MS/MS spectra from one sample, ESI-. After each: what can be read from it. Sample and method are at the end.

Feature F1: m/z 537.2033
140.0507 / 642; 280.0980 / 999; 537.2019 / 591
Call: The ion is C32H29N2O6-. This scan alone may not settle the call.

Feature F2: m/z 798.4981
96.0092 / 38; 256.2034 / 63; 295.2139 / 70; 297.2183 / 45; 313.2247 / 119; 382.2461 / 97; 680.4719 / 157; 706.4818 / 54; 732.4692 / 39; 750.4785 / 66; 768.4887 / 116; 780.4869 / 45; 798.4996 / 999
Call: Losses from the precursor: H2O to 780.4869, CH2O to 768.4887. Fragment formulas: 768.4887 C37H66N7O10-, 382.2461 C18H32N5O4-, 313.2247 C15H29N4O3-, 295.2139 C15H27N4O2-. Best ion formula, uncertain: C38H68N7O11-.

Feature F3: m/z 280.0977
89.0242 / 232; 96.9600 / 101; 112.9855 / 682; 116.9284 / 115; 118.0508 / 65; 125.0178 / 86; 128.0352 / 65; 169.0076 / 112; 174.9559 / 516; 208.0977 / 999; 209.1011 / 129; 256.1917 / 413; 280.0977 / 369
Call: The ion is C17H14NO3-. This scan alone may not settle the call. Some main peaks are unassigned, so the spectrum may be mixed.
